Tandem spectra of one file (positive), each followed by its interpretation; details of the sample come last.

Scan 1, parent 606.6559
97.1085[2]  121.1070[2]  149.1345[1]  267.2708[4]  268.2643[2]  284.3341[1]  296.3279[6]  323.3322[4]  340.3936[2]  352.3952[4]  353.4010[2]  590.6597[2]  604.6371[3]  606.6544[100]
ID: No confident match or formula. Observed at 500 s.

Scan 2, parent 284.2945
95.0922[2]  97.1054[3]  98.1026[4]  102.0990[1]  111.1220[1]  112.1166[1]  154.1604[2][C10H20N+]  168.1774[2]  210.2245[1]  224.2350[2]  238.2502[1]  266.2847[18][C18H36N+]  267.2889[4]  284.2948[100][C18H38NO+ precursor]
ID: Ion C18H38NO+, likely [M+H]+ of C18H37NO; structure open. A better scan would help confirm this. Observed at 506 s.

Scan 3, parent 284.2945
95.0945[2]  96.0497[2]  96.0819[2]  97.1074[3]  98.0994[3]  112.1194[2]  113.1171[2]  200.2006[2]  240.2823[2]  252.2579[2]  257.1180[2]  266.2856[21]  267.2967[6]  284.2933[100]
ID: Mass differences fit H2O to 266.2856. Formula candidates: C18H38NO+ (score 0.66, explains 28%). If right, neutral C18H37NO, [M+H]+. Under C18H38NO+: peaks explained: 266.2856 C18H36N+, 96.0819 C6H10N+. Observed at 508 s.

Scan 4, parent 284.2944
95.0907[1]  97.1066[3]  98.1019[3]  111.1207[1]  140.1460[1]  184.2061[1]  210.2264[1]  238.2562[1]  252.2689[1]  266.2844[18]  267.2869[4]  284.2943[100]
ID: Formula candidates: C18H38NO+ (score 0.93, explains 31%). If right, neutral C18H37NO, [M+H]+. Under C18H38NO+: peaks explained: 266.2844 C18H36N+, 252.2689 C17H34N+, 184.2061 C12H26N+. Observed at 509 s.

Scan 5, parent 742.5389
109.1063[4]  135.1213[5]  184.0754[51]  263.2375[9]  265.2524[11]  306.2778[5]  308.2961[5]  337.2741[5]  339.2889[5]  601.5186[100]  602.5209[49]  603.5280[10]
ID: The ion is C41H77NO8P+. A better scan would help confirm this. Observed at 511 s.

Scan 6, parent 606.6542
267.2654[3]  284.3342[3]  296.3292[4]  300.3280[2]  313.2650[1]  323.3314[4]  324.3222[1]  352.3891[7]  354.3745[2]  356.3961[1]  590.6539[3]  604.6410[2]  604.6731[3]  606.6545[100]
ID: Ion formula probably C41H84NO+. A better scan would help confirm this. Observed at 512 s.

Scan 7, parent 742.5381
95.0908[4]  121.1056[5]  123.1211[5]  135.1196[6]  184.0752[80][C5H15NO4P+]  247.2431[4][C18H31+]  263.2378[9][C18H31O+]  265.2527[12]  306.2786[6]  339.2876[6]  601.5178[100]  602.5226[40]  603.5279[15]
ID: The ion is C41H77NO8P+. Class: Glycerophospholipids. A better scan would help confirm this. Observed at 513 s.

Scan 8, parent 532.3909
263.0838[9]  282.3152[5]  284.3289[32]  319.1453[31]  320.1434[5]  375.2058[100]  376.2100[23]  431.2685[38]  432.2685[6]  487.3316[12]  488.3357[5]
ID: Ion formula probably C32H55NO3P+. A better scan would help confirm this. Observed at 518 s.

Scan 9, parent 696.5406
189.1646[4][C14H21+]  206.1914[100][C14H24N+]  207.1943[15]  234.2218[77][C16H28N+]  235.2255[12]  516.4761[28]  517.4786[7]  518.4876[4]
ID: Tentatively the lipid HexCer 34:3;O2 (C40H73NO8, [M+H]+). Observed at 522 s.

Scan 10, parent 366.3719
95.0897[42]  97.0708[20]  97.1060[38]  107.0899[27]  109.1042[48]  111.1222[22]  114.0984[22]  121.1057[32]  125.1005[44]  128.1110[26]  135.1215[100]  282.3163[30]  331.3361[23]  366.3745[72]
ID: Ion formula probably C24H48NO+. Much of the strong signal is not assigned to this ion. Observed at 534 s.

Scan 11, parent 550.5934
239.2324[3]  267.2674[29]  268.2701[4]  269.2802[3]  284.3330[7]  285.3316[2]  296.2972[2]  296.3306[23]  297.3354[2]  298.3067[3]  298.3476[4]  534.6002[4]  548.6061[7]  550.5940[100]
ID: Ion formula probably C37H76NO+. A better scan would help confirm this. Observed at 534 s.

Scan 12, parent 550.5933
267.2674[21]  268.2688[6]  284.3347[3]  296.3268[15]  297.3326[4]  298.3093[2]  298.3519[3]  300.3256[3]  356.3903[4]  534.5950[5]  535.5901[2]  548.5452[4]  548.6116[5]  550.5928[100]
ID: Ion formula probably C37H76NO+. A better scan would help confirm this. Observed at 536 s.

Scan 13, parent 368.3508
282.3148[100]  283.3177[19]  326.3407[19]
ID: The ion is C23H46NO2+. A better scan would help confirm this. Observed at 542 s.

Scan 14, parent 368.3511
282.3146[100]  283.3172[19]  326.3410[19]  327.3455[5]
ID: The ion is C23H46NO2+. A better scan would help confirm this. Observed at 543 s.

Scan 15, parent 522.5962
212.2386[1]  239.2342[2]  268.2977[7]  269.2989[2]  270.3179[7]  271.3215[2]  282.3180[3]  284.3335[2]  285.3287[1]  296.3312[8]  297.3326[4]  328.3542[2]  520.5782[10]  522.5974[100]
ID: Ion formula probably C36H76N+. Observed at 555 s.

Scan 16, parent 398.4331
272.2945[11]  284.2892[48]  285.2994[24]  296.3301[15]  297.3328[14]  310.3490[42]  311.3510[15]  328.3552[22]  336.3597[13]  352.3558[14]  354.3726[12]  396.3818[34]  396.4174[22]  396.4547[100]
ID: Ion formula probably C26H56NO+. A better scan would help confirm this. Much of the strong signal is not assigned to this ion. Observed at 556 s.

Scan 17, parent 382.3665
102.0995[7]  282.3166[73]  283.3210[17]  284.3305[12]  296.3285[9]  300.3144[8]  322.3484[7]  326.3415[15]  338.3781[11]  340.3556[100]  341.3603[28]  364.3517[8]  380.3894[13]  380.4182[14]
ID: The ion is C24H48NO2+. A better scan would help confirm this. Observed at 560 s.

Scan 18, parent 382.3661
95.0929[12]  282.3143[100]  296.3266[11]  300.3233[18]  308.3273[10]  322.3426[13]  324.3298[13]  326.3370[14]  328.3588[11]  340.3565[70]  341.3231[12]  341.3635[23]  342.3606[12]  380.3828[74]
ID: The ion is C24H48NO2+. A better scan would help confirm this. Observed at 562 s.

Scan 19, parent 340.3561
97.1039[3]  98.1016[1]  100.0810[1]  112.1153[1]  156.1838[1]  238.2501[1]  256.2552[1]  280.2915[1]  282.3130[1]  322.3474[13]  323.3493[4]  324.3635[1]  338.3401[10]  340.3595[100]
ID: Ion formula probably C22H46NO+. Observed at 562 s.

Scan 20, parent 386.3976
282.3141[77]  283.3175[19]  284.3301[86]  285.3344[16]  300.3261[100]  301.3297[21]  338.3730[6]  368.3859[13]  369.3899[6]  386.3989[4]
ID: Ion formula probably C24H52NO2+. This ion alone may not settle the call. Observed at 563 s.

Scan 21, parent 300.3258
184.8896[6]  185.2130[4]  198.2252[6]  226.2489[4]  240.2716[5]  254.2845[100][C17H36N+]  255.2899[16]  298.3489[15]  300.3295[21][C19H42NO+ precursor]
ID: The ion is C19H42NO+. A better scan would help confirm this. Observed at 563 s.

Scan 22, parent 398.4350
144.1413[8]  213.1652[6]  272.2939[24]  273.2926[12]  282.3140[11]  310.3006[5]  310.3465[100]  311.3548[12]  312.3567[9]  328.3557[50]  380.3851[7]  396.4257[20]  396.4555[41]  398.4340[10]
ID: Ion formula probably C26H56NO+. A better scan would help confirm this. Observed at 564 s.

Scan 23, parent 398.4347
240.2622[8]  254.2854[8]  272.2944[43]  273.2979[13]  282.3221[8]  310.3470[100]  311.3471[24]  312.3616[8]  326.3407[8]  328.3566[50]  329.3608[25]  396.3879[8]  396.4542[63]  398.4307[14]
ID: Ion formula probably C26H56NO+. A better scan would help confirm this. Observed at 565 s.

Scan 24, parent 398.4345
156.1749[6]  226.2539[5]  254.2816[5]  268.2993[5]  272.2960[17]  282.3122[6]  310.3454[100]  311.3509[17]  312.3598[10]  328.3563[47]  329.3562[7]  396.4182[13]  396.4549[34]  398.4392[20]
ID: Ion formula probably C26H56NO+. A better scan would help confirm this. Observed at 566 s.

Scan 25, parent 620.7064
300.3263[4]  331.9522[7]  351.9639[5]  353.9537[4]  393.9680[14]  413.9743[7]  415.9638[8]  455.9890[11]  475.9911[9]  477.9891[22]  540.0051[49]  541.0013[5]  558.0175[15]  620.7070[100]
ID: Likely inorganic or metal-containing ion. Observed at 569 s.

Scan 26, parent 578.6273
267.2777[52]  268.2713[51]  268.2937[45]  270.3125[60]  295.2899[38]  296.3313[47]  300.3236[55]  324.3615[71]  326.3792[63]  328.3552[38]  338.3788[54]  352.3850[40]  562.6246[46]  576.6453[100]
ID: No annotation. Observed at 570 s.

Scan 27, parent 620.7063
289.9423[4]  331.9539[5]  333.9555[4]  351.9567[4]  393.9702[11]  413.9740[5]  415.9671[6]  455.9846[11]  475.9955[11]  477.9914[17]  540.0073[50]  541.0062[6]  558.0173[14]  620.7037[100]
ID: Likely inorganic or metal-containing ion. Observed at 570 s.

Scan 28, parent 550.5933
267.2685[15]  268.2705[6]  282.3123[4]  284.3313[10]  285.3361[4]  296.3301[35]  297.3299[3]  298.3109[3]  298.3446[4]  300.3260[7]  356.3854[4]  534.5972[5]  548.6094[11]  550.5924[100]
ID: Ion formula probably C37H76NO+. A better scan would help confirm this. Observed at 574 s.

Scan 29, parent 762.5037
120.9711[17]  164.0124[41]  184.0759[100][C12H10NO+]  185.0780[9]  208.2093[6]  440.2287[9]  599.4977[20]  601.5267[8]  621.4759[20]  622.4813[9]  623.5120[6]  719.4766[19]  720.4575[8]  762.5107[26][C41H74NNaO8P+ precursor]
ID: Ion formula probably C41H74NNaO8P+. Class: Glycerophospholipids. Observed at 578 s.

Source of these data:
Source: Trachymyrmex septentrionalis
Mass spectrometer: impact
This injection: material: ant; extract: dichloromethane-methanol 2:1; treatment: control (PBS)
Dataset: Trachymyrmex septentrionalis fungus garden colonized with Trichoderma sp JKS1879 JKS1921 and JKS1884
